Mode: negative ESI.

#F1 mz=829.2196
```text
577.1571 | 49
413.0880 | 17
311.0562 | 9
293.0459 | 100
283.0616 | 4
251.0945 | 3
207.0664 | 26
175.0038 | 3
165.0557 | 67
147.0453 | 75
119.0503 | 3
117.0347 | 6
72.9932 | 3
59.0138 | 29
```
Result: Tentative composition C39H41O20-. (p = 0.83). Energy setting: 27.5.
Fragment ions: m/z 577.1571 C27H29O14-; m/z 413.0880 C21H17O9-; m/z 311.0562 C17H11O6-; m/z 293.0459 C17H9O5-; m/z 207.0664 C11H11O4-; m/z 165.0557 C9H9O3-; m/z 147.0453 C9H7O2-; m/z 117.0347 C8H5O-; m/z 59.0138 C2H3O2-

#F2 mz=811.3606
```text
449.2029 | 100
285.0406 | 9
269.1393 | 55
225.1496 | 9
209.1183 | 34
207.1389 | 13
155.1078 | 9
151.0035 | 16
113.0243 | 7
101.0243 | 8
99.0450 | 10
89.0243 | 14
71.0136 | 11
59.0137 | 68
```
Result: Tentative composition C36H59O20-. (p = 0.57). Energy setting: 27.5.
Fragment ions: m/z 449.2029 C20H33O11-; m/z 285.0406 C15H9O6-; m/z 269.1393 C14H21O5-; m/z 225.1496 C13H21O3-; m/z 209.1183 C12H17O3-; m/z 207.1389 C13H19O2-; m/z 155.1078 C9H15O2-; m/z 113.0243 C5H5O3-; m/z 101.0243 C4H5O3-; m/z 99.0450 C5H7O2-; m/z 89.0243 C3H5O3-; m/z 71.0136 C3H3O2-; m/z 59.0137 C2H3O2-

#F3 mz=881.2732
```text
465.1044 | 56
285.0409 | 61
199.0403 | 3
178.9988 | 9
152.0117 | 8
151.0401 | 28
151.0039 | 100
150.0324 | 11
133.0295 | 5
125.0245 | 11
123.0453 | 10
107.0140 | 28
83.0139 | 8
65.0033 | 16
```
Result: Tentative composition C40H49O22-. (p = 0.57). Energy setting: 27.5.
Fragment ions: m/z 465.1044 C21H21O12-; m/z 285.0409 C15H9O6-; m/z 151.0401 C8H7O3-; m/z 150.0324 C8H6O3-•; m/z 133.0295 C8H5O2-; m/z 125.0245 C6H5O3-; m/z 123.0453 C7H7O2-; m/z 83.0139 C4H3O2-; m/z 65.0033 C4HO-

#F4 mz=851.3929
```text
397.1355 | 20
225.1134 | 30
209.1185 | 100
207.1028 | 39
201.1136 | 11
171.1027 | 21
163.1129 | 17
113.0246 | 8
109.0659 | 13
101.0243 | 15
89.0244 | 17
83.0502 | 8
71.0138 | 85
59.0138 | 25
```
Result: By mass alone: 171.1027 C9H15O3-, 163.1129 C11H15O-, 113.0246 C5H5O3-, 109.0659 C7H9O-, 101.0243 C4H5O3-, 89.0244 C3H5O3-, 83.0502 C5H7O-, 71.0138 C3H3O2-, 59.0138 C2H3O2-. Possible markers: 89.0244 (lactate). Energy setting: 27.5.

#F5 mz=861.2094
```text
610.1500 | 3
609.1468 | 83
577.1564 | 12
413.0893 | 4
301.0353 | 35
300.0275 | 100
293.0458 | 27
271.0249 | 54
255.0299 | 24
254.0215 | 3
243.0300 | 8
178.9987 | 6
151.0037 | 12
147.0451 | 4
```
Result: Ion C39H41O22-, likely [M+HCOO]- of C38H40O20; structure open. Likely class: Flavonoids. (p = 0.74). Energy setting: 27.5.
Fragment ions: m/z 609.1468 C27H29O16-; m/z 577.1564 C27H29O14-; m/z 413.0893 C21H17O9-; m/z 301.0353 C15H9O7-; m/z 300.0275 C15H8O7-•; m/z 293.0458 C17H9O5-; m/z 243.0300 C13H7O5-; m/z 147.0451 C9H7O2-

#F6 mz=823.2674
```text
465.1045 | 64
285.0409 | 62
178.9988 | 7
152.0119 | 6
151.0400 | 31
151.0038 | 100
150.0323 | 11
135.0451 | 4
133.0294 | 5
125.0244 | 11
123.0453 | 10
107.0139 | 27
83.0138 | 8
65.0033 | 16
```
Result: Tentative composition C38H47O20-. (p = 0.74). Energy setting: 27.5.
Fragment ions: m/z 465.1045 C21H21O12-; m/z 285.0409 C15H9O6-; m/z 151.0400 C8H7O3-; m/z 150.0323 C8H6O3-•; m/z 133.0294 C8H5O2-; m/z 125.0244 C6H5O3-; m/z 123.0453 C7H7O2-; m/z 83.0138 C4H3O2-; m/z 65.0033 C4HO-

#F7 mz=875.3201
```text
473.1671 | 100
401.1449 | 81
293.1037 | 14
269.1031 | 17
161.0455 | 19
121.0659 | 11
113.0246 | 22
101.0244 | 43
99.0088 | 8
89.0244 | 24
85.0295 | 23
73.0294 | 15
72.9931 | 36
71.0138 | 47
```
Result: Tentative composition C39H55O22-. (p = 0.70). Energy setting: 27.5.
Fragment ions: m/z 473.1671 C21H29O12-; m/z 401.1449 C18H25O10-; m/z 293.1037 C15H17O6-; m/z 269.1031 C13H17O6-; m/z 161.0455 C6H9O5-; m/z 121.0659 C8H9O-; m/z 113.0246 C5H5O3-; m/z 101.0244 C4H5O3-; m/z 99.0088 C4H3O3-; m/z 89.0244 C3H5O3-; m/z 85.0295 C4H5O2-; m/z 73.0294 C3H5O2-; m/z 72.9931 C2HO3-; m/z 71.0138 C3H3O2-

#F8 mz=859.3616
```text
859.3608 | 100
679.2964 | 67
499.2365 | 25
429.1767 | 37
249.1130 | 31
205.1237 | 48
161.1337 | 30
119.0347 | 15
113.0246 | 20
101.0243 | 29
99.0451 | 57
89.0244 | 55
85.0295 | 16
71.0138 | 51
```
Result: Tentative composition C40H59O20-. (p = 0.63). Energy setting: 27.5.
Fragment ions: m/z 859.3608 C40H59O20- (precursor); m/z 679.2964 C34H47O14-; m/z 429.1767 C20H29O10-; m/z 249.1130 C14H17O4-; m/z 205.1237 C13H17O2-; m/z 161.1337 C12H17-; m/z 119.0347 C4H7O4-; m/z 113.0246 C5H5O3-; m/z 101.0243 C4H5O3-; m/z 99.0451 C5H7O2-; m/z 89.0244 C3H5O3-; m/z 85.0295 C4H5O2-; m/z 71.0138 C3H3O2-

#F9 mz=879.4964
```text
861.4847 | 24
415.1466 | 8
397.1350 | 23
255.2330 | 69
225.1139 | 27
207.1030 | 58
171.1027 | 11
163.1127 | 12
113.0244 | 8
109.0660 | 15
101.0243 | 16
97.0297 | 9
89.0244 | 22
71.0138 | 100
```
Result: Ion C43H75O18-, likely [M-H]- of C43H76O18; structure open. (p = 0.88). Energy setting: 27.5.
Fragment ions: m/z 861.4847 C43H73O17- (H2O lost); m/z 415.1466 C15H27O13-; m/z 397.1350 C15H25O12-; m/z 255.2330 C16H31O2-; m/z 225.1139 C12H17O4-; m/z 207.1030 C12H15O3-; m/z 171.1027 C9H15O3-; m/z 163.1127 C11H15O-; m/z 113.0244 C5H5O3-; m/z 109.0660 C7H9O-; m/z 101.0243 C4H5O3-; m/z 97.0297 C5H5O2-; m/z 89.0244 C3H5O3-; m/z 71.0138 C3H3O2-

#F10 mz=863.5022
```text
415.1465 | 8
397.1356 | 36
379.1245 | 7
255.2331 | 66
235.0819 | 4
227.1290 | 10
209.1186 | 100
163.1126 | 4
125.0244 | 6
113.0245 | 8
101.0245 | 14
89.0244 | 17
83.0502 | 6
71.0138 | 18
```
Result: Tentative composition C43H75O17-. (p = 0.62). Energy setting: 27.5.
Fragment ions: m/z 415.1465 C15H27O13-; m/z 397.1356 C15H25O12-; m/z 379.1245 C15H23O11-; m/z 255.2331 C16H31O2-; m/z 235.0819 C9H15O7-; m/z 227.1290 C12H19O4-; m/z 209.1186 C12H17O3-; m/z 163.1126 C11H15O-; m/z 125.0244 C6H5O3-; m/z 113.0245 C5H5O3-; m/z 101.0245 C4H5O3-; m/z 89.0244 C3H5O3-; m/z 83.0502 C5H7O-; m/z 71.0138 C3H3O2-

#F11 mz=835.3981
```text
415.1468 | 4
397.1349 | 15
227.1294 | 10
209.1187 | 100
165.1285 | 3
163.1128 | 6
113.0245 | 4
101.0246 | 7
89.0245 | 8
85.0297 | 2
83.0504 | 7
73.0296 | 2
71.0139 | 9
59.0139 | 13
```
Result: By mass alone: 163.1128 C11H15O-, 101.0246 C4H5O3-, 89.0245 C3H5O3-, 83.0504 C5H7O-, 71.0139 C3H3O2-, 59.0139 C2H3O2-. Energy setting: 27.5.

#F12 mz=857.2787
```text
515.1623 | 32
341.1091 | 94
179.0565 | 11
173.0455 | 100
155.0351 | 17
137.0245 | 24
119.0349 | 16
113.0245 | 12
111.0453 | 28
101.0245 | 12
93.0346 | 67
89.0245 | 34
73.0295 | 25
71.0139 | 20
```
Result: Tentative composition C31H53O27-. (p = 0.50). Energy setting: 27.5.
Fragment ions: m/z 515.1623 C19H31O16-; m/z 341.1091 C12H21O11-; m/z 179.0565 C6H11O6-; m/z 173.0455 C7H9O5-; m/z 155.0351 C7H7O4-; m/z 137.0245 C7H5O3-; m/z 119.0349 C4H7O4-; m/z 113.0245 C5H5O3-; m/z 111.0453 C6H7O2-; m/z 101.0245 C4H5O3-; m/z 93.0346 C6H5O-; m/z 89.0245 C3H5O3-; m/z 73.0295 C3H5O2-; m/z 71.0139 C3H3O2-

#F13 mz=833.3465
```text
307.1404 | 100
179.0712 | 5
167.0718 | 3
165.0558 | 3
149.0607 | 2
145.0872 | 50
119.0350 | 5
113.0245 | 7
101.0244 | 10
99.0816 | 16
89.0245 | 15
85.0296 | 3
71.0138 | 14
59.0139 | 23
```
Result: By mass alone: 145.0872 C7H13O3-, 119.0350 C4H7O4-, 113.0245 C5H5O3-, 101.0244 C4H5O3-, 99.0816 C6H11O-, 89.0245 C3H5O3-, 71.0138 C3H3O2-, 59.0139 C2H3O2-. Possible markers: 89.0245 (lactate). Energy setting: 27.5.

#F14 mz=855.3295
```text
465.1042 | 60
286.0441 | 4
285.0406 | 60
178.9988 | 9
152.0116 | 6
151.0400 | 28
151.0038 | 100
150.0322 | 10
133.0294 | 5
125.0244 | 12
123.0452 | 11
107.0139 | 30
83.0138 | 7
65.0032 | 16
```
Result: Tentative composition C40H55O20-. (p = 0.81). Energy setting: 27.5.
Fragment ions: m/z 465.1042 C21H21O12-; m/z 285.0406 C15H9O6-; m/z 151.0400 C8H7O3-; m/z 150.0322 C8H6O3-•; m/z 133.0294 C8H5O2-; m/z 125.0244 C6H5O3-; m/z 123.0452 C7H7O2-; m/z 83.0138 C4H3O2-; m/z 65.0032 C4HO-

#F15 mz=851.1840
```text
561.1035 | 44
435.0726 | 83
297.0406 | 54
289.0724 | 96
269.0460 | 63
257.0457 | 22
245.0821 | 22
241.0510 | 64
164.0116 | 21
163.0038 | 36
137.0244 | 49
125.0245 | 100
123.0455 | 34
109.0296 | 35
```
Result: By mass alone: 125.0245 C6H5O3-, 123.0455 C7H7O2-, 109.0296 C6H5O2-. Energy setting: 27.5.

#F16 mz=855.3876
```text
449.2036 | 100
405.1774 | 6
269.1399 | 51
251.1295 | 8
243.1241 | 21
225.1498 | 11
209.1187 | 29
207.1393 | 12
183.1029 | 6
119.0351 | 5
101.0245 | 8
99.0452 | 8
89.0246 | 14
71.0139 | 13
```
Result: By mass alone: 119.0351 C4H7O4-, 101.0245 C4H5O3-, 99.0452 C5H7O2-, 89.0246 C3H5O3-, 71.0139 C3H3O2-. Energy setting: 27.5.

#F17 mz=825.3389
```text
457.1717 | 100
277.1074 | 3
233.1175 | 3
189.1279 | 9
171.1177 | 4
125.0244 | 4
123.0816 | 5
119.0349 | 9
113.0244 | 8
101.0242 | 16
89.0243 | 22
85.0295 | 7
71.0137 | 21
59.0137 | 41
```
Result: By mass alone: 113.0244 C5H5O3-, 101.0242 C4H5O3-, 89.0243 C3H5O3-, 85.0295 C4H5O2-, 71.0137 C3H3O2-, 59.0137 C2H3O2-. Possible markers: 89.0243 (lactate). Energy setting: 27.5.

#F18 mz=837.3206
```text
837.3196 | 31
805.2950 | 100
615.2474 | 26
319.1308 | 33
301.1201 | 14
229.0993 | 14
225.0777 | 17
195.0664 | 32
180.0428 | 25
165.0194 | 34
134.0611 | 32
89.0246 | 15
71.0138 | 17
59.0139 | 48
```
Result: Tentatively Ep-PxB-2, COC(=O)C1C(=O)c2c([nH]c(Cc3[nH]c(C=O)c(C)c3CCOC3OC(CO)C(O)C(O)C3O)c2C)C1c1[nH]c(C=C2NC(=O)C(C(O)CO)=C2C)c(C)c1CCC(=O)O or a related isomer (C41H50N4O15, [M-H]-). (p = 0.70). Energy setting: 27.5.
Fragment ions: m/z 837.3196 C41H49N4O15- (precursor); m/z 805.2950 C40H45N4O14- (CH4O lost); m/z 319.1308 C16H19N2O5-; m/z 301.1201 C16H17N2O4-; m/z 229.0993 C13H13N2O2-; m/z 195.0664 C10H11O4-; m/z 180.0428 C9H8O4-•; m/z 165.0194 C8H5O4-; m/z 134.0611 C8H8NO-; m/z 89.0246 C3H5O3-; m/z 71.0138 C3H3O2-; m/z 59.0139 C2H3O2-
Possible structures for C41H50N4O15 [M-H]- (probability): Ep-PxB-2, COC(=O)C1C(=O)c2c([nH]c(Cc3[nH]c(C=O)c(C)c3CCOC3OC(CO)C(O)C(O)C3O)c2C)C1c1[nH]c(C=C2NC(=O)C(C(O)CO)=C2C)c(C)c1CCC(=O)O, p=70%; other, p=30%

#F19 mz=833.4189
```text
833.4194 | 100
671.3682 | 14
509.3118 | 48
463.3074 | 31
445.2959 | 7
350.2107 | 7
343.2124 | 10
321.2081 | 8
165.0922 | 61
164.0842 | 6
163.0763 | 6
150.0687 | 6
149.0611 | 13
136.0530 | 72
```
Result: Precursor loses C6H10O5 to 671.3682. Energy setting: 27.5.

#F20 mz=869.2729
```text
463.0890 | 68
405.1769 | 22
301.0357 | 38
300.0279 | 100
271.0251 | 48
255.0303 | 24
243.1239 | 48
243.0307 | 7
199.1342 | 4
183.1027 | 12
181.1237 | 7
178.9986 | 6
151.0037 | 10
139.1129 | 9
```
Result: Tentative composition C39H49O22-. (p = 0.78). Energy setting: 27.5.
Fragment ions: m/z 463.0890 C21H19O12-; m/z 405.1769 C18H29O10-; m/z 301.0357 C15H9O7-; m/z 300.0279 C15H8O7-•; m/z 243.1239 C12H19O5-; m/z 243.0307 C13H7O5-; m/z 199.1342 C11H19O3-; m/z 183.1027 C10H15O3-; m/z 181.1237 C11H17O2-; m/z 139.1129 C9H15O-

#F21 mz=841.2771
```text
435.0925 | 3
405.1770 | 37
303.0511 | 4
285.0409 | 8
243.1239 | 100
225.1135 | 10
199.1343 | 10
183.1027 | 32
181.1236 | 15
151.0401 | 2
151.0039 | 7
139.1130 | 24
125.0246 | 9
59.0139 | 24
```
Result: By mass alone: 139.1130 C9H15O-, 125.0246 C6H5O3-, 59.0139 C2H3O2-. Energy setting: 27.5.

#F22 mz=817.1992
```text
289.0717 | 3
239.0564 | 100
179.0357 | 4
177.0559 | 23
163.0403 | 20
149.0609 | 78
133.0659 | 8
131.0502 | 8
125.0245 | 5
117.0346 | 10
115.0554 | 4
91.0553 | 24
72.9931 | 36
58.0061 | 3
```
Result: By mass alone: 91.0553 C7H7-, 72.9931 C2HO3-. Energy setting: 27.5.

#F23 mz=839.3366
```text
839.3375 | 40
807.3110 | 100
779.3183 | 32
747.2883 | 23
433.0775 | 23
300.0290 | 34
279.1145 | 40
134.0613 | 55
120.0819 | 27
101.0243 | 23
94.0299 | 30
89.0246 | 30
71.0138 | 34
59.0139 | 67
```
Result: Tentative composition C41H51N4O15-. (p = 0.78). Energy setting: 27.5.
Fragment ions: m/z 839.3375 C41H51N4O15- (precursor); m/z 807.3110 C40H47N4O14- (CH4O lost); m/z 779.3183 C39H47N4O13- (C2H4O2 lost); m/z 747.2883 C38H43N4O12- (C3H8O3 lost); m/z 279.1145 C17H15N2O2-; m/z 134.0613 C8H8NO-; m/z 120.0819 C8H10N-; m/z 101.0243 C4H5O3-; m/z 94.0299 C5H4NO-; m/z 89.0246 C3H5O3-; m/z 71.0138 C3H3O2-; m/z 59.0139 C2H3O2-

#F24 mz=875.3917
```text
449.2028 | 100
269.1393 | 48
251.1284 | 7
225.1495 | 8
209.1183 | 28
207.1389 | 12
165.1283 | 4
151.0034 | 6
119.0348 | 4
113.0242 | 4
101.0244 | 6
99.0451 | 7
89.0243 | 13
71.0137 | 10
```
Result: By mass alone: 101.0244 C4H5O3-, 99.0451 C5H7O2-, 89.0243 C3H5O3-, 71.0137 C3H3O2-. Energy setting: 27.5.

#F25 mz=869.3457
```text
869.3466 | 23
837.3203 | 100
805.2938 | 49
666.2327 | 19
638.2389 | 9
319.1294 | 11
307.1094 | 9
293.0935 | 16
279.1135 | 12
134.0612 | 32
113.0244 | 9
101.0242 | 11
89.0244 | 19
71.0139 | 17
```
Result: Precursor loses CH4O to 837.3203. By mass alone: 113.0244 C5H5O3-, 101.0242 C4H5O3-, 89.0244 C3H5O3-, 71.0139 C3H3O2-. Possible markers: 89.0244 (lactate). Energy setting: 27.5.

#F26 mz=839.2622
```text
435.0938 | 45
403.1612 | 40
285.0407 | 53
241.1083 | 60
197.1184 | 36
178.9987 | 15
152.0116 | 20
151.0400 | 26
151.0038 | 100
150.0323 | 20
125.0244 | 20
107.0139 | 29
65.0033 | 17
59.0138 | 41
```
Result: By mass alone: 125.0244 C6H5O3-, 59.0138 C2H3O2-. Energy setting: 27.5.

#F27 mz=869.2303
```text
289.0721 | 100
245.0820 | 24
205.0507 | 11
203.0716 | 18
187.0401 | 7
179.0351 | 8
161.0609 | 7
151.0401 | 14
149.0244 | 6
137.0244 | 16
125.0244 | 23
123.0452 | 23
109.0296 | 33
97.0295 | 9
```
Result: By mass alone: 125.0244 C6H5O3-, 123.0452 C7H7O2-, 109.0296 C6H5O2-, 97.0295 C5H5O2-. Energy setting: 27.5.

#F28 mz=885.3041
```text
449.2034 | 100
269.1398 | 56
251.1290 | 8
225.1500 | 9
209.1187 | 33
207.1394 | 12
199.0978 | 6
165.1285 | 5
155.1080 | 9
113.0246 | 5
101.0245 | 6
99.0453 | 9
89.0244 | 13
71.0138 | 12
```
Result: By mass alone: 165.1285 C11H17O-, 155.1080 C9H15O2-, 113.0246 C5H5O3-, 101.0245 C4H5O3-, 99.0453 C5H7O2-, 89.0244 C3H5O3-, 71.0138 C3H3O2-. Energy setting: 27.5.

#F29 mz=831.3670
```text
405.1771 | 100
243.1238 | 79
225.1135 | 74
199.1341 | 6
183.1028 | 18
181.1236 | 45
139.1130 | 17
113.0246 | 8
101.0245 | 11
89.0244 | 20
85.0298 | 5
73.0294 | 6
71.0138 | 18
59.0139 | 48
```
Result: By mass alone: 139.1130 C9H15O-, 113.0246 C5H5O3-, 101.0245 C4H5O3-, 89.0244 C3H5O3-, 85.0298 C4H5O2-, 73.0294 C3H5O2-, 71.0138 C3H3O2-, 59.0139 C2H3O2-. Possible markers: 89.0244 (lactate). Energy setting: 27.5.

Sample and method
Source given for the study: Illicium henryi
MS platform: Q Exactive
Dataset: Reference metabolome of Illicium henryi, several tissues, redundant spectra removed
